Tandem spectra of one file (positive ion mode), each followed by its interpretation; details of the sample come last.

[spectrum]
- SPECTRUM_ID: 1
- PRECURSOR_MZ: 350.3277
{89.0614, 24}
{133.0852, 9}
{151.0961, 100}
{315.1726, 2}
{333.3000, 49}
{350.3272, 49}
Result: [M+NH4]+ of C19H40O4; a weak lead is 2-[2-(2-tridecoxyethoxy)ethoxy]ethanol, CCCCCCCCCCCCCOCCOCCOCCO or something close to it. RT = 133 s.
Candidates for C19H40O4 [M+NH4]+, with the chance of each: 51% 2-[2-(2-tridecoxyethoxy)ethoxy]ethanol, CCCCCCCCCCCCCOCCOCCOCCO; 49% none of these

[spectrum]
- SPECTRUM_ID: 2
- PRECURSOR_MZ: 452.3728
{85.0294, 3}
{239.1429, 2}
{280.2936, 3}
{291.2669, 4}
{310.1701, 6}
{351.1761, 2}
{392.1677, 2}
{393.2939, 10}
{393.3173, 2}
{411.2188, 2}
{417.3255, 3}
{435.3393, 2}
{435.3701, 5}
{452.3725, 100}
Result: Ion formula probably C27H50NO4+. RT = 141 s

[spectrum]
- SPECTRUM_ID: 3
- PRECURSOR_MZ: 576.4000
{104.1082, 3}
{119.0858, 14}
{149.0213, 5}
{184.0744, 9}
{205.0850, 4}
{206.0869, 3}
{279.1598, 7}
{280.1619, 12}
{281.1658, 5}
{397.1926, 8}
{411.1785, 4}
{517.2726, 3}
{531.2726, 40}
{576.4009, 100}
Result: Fragments with one fitting formula: 119.0858 C9H11+, 104.1082 C5H14NO+. No confident formula. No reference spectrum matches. RT = 167 s

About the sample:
Source: Mus musculus
Study design: Untargeted lipidomics compares hepatic lipid profiles of wild type and knockout mice fed a high fat diet for 10 weeks. Each sample pooled liver tissue from three mice of the same group.
This injection: method: QTOF positive mode; medium: high fat diet for 10 weeks; material: liver; genotype: wild type
Dataset: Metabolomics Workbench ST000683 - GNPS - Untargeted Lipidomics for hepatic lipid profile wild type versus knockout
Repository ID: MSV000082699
